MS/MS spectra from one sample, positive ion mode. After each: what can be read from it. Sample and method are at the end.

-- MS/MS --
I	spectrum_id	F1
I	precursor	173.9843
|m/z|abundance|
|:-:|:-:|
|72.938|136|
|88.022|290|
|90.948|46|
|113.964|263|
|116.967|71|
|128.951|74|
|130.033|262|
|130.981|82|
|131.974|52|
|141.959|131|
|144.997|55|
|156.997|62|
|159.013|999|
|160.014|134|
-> Likely inorganic or metal-containing ion. It comes off at 5.1 min. Energy setting: 30.

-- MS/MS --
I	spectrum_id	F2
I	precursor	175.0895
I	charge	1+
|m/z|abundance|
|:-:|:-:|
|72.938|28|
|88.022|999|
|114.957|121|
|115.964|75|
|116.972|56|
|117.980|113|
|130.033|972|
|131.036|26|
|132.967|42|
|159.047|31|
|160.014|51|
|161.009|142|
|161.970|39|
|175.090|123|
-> Losses from the precursor: C2H7N to 130.033. Likely formula C7H14N2OS ([M+H]+, ion C7H15N2OS+). It comes off at 5.2 min. Energy setting: 30.
Ranked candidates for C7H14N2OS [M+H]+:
  N,N-dimethylmorpholine-4-carbothioamide, CN(C)C(=S)N1CCOCC1 37%
  not listed 63%

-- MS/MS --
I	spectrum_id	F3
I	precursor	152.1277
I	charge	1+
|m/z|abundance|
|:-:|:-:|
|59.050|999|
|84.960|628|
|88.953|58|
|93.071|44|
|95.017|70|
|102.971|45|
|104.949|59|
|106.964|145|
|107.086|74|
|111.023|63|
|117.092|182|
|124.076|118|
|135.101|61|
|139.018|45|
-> Losses from the precursor: H2O + NH3 to 117.092. Best ion formula, uncertain: C6H18NO3+. This ion alone may not settle the call. It comes off at 5.1 min. Energy setting: 30.

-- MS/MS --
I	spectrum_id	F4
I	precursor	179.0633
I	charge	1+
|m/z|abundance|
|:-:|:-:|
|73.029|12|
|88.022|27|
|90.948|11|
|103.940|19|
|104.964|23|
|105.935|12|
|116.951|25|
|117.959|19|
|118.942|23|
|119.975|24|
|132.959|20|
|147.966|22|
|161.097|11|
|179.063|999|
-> Likely inorganic or metal-containing ion. It comes off at 5.1 min. Energy setting: 30.

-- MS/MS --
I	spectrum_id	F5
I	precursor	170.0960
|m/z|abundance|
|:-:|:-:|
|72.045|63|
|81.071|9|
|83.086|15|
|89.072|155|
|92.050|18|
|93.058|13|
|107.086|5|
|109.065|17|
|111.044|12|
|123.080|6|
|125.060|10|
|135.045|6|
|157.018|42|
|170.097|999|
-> Losses from the precursor: C6H6 to 92.050. The ion is C12H12N+. It comes off at 5.1 min. Energy setting: 30.

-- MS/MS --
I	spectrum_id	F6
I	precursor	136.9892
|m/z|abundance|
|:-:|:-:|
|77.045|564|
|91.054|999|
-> Likely iron adduct ion: FeC2H9O3+. A better scan would help confirm this. It comes off at 5.1 min. Energy setting: 30.

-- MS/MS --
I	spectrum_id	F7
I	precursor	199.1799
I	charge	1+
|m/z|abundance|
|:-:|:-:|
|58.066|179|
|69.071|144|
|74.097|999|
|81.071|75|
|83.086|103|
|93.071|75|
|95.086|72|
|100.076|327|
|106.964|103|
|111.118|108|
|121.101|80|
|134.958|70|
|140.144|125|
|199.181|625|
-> Likely formula C11H22N2O ([M+H]+, ion C11H23N2O+). It comes off at 5.1 min. Energy setting: 30.

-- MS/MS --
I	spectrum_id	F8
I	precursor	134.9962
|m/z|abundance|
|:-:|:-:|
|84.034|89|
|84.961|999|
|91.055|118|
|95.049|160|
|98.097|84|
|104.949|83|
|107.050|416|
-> Unknown. It comes off at 5.2 min. Energy setting: 30.

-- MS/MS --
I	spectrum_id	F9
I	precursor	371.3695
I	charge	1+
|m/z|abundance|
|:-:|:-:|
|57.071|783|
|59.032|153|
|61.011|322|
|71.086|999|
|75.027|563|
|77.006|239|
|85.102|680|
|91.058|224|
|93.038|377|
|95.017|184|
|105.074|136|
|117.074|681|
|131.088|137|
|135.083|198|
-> Small ions: 85.102 C6H13+, 71.086 C5H11+. It comes off at 5.1 min. Energy setting: 30.

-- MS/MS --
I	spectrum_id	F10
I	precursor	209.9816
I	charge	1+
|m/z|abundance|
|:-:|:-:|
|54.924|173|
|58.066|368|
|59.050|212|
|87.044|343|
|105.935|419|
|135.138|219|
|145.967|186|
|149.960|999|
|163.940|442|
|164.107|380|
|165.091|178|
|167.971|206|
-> Likely inorganic or metal-containing ion. It comes off at 5.1 min. Energy setting: 30.

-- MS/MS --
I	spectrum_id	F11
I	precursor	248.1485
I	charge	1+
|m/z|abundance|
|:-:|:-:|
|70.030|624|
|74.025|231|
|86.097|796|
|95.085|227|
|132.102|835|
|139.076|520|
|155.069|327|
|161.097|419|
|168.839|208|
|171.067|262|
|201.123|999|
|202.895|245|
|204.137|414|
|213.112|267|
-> Losses from the precursor: H2O + NH3 to 213.112, C6H10O5 to 86.097. Likely formula C11H21NO5 ([M+H]+, ion C11H22NO5+). Likely class: Carboxylic acids and derivatives. It comes off at 5.1 min. Energy setting: 30.
Ranked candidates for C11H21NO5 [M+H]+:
  CC(C)CC(NC(=O)OC(C)(C)CO)C(=O)O (in silico) 10%
  not listed 90%

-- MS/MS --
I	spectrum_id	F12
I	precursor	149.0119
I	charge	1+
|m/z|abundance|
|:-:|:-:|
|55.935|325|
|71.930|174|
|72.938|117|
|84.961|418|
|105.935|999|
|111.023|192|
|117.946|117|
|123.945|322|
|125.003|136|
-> Likely inorganic or metal-containing ion. It comes off at 5.1 min. Energy setting: 30.

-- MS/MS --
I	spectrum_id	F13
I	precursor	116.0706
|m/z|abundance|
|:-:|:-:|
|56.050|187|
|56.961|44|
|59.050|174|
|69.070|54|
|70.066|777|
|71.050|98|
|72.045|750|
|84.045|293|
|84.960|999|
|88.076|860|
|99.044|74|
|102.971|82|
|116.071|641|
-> Losses from the precursor: CO to 88.076, CH4O to 84.045, CH2O2 to 70.066, C2H4O2 to 56.050. Likely formula C5H9NO2 ([M+H]+, ion C5H10NO2+). It comes off at 5.1 min. Energy setting: 30.

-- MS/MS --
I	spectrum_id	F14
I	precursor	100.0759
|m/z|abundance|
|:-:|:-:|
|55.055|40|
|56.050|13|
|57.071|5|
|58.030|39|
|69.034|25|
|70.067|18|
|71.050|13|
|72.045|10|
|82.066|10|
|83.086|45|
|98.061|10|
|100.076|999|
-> Losses from the precursor: CH2O to 70.067, CH5N to 69.034, C3H6 to 58.030, CH3NO to 55.055. Best ion formula, uncertain: C5H10NO+. It comes off at 5.1 min. Energy setting: 30.

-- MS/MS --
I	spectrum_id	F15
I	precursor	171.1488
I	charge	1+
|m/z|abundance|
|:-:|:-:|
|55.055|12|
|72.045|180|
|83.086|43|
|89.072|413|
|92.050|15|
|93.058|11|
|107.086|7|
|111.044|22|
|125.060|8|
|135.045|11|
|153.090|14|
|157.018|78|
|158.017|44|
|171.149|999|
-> Tentatively 3-Cyclohexyl-1,1-dimethylurea, CN(C)C(=O)NC1CCCCC1 (C9H18N2O, [M+H]+). It comes off at 5.2 min. Energy setting: 30.
Ranked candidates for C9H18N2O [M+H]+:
  3-Cyclohexyl-1,1-dimethylurea, CN(C)C(=O)NC1CCCCC1 64%
  not listed 36%

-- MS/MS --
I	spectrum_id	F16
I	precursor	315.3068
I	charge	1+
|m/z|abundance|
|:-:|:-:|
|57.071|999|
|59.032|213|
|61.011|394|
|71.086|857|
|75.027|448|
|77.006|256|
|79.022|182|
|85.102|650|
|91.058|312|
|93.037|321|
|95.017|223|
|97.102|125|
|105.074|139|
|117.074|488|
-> Small ions: 97.102 C7H13+, 85.102 C6H13+, 71.086 C5H11+. It comes off at 5.2 min. Energy setting: 30.

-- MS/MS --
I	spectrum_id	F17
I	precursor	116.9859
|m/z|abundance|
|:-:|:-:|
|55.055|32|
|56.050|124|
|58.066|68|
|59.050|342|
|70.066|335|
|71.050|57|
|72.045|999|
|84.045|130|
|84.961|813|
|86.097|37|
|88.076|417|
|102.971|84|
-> Losses from the precursor: CH4O to 84.961. It comes off at 5.1 min. Energy setting: 30.

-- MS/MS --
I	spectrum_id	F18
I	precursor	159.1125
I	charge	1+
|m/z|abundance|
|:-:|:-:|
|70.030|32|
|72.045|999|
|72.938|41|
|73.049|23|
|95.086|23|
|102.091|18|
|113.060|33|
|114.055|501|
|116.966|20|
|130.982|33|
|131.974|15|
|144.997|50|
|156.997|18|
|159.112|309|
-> Losses from the precursor: C2H7N to 114.055. [M+H]+ of C7H14N2O2; a weak lead is N,N-dimethylmorpholine-4-carboxamide, CN(C)C(=O)N1CCOCC1 or something close to it. It comes off at 5.1 min. Energy setting: 30.
Ranked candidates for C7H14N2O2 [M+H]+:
  N,N-dimethylmorpholine-4-carboxamide, CN(C)C(=O)N1CCOCC1 40%
  not listed 60%

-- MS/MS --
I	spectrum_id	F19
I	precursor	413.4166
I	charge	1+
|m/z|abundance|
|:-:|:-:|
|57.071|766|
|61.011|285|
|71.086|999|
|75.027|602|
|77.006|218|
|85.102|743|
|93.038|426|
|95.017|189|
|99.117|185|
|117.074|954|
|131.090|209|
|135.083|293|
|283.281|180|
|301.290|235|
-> Small ions: 99.117 C7H15+, 85.102 C6H13+, 71.086 C5H11+. It comes off at 5.1 min. Energy setting: 30.

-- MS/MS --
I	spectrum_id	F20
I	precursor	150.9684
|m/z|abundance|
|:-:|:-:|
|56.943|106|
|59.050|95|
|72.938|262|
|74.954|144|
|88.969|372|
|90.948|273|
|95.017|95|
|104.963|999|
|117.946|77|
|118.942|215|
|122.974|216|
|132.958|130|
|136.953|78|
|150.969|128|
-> Likely inorganic or metal-containing ion. It comes off at 5.1 min. Energy setting: 30.

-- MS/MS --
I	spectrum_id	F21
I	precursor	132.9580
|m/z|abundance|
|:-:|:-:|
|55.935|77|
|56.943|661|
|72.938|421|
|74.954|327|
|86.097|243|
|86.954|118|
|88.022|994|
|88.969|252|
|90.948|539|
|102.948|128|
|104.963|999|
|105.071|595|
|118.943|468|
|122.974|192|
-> Likely inorganic or metal-containing ion. It comes off at 5.1 min. Energy setting: 30.

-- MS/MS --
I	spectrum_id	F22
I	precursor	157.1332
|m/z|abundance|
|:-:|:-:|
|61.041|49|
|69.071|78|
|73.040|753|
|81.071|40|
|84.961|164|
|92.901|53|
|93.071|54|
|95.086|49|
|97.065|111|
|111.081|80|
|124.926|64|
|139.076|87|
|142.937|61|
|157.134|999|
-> Likely formula C8H16N2O ([M+H]+, ion C8H17N2O+). It comes off at 5.2 min. Energy setting: 30.

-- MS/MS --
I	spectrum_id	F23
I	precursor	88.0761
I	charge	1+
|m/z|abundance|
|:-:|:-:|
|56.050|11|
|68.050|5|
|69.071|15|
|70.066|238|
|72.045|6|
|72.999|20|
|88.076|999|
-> Losses from the precursor: H2O to 70.066. The ion is C4H10NO+. It comes off at 5.2 min. Energy setting: 30.
Ranked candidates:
  Diethanolamine, OCCNCCO as [M+H-H2O]+ 28%
  1,2-dimethylaziridin-2-ol, CN1CC1(C)O as [M+H]+ 5%
  2-(1-Aziridinyl)ethanol, OCCN1CC1 as [M+H]+ 4%
  not listed 63%

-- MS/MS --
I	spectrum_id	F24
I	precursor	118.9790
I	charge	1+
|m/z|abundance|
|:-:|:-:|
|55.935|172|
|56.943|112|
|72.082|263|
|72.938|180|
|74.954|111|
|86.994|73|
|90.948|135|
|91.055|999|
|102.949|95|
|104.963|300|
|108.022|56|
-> Likely inorganic or metal-containing ion. A better scan would help confirm this. It comes off at 5.2 min. Energy setting: 30.

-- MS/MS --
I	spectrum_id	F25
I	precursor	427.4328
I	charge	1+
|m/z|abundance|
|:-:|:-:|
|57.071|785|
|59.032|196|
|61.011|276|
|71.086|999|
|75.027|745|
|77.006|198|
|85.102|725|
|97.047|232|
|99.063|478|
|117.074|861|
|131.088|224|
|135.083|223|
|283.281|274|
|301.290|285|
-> Small ions: 85.102 C6H13+. It comes off at 5.1 min. Energy setting: 30.

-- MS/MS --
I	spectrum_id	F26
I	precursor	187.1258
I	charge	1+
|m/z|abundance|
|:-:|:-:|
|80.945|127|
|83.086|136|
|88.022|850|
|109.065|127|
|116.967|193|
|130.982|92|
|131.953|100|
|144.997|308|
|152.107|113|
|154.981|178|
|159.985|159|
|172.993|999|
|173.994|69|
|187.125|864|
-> Small ions: 83.086 C6H11+. It comes off at 5.1 min. Energy setting: 30.

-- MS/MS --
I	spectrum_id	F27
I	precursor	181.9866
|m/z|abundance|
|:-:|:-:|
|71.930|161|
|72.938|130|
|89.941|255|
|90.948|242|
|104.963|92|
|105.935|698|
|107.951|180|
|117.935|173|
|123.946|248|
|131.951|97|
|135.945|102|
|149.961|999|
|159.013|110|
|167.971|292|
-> Likely inorganic or metal-containing ion. It comes off at 5.1 min. Energy setting: 30.

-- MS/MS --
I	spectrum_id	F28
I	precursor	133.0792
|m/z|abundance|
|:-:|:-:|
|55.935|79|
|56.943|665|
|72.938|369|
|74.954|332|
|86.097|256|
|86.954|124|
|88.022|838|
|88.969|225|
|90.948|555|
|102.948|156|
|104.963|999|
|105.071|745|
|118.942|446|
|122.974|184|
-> Losses from the precursor: C2H7N to 88.022. Best ion formula, uncertain: C5H13N2S+. Much of the strong signal is not assigned to this ion. The spectrum may be mixed. It comes off at 5.1 min. Energy setting: 30.

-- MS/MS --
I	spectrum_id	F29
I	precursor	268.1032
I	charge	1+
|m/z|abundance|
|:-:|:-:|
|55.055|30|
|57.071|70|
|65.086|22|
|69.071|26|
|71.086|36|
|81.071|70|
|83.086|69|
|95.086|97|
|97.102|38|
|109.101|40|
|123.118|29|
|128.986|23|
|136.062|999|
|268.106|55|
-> Losses from the precursor: C5H8O4 to 136.062. [M+H]+ of C10H13N5O4; probably Adenosine, Nc1ncnc2c1ncn2C1OC(CO)C(O)C1O or a near isomer. It comes off at 5.2 min. Energy setting: 30.
Ranked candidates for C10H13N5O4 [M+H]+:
  Adenosine, Nc1ncnc2c1ncn2C1OC(CO)C(O)C1O 40%
  not listed 60%

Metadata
Source: Homo sapiens
Acquired on: Agilent 6545 QTOF
Strain: MDA-MB-231
Genotype: KDM2B knockdown (shKDM2B)
Material: breast cancer cells
Extract: 80% methanol
Run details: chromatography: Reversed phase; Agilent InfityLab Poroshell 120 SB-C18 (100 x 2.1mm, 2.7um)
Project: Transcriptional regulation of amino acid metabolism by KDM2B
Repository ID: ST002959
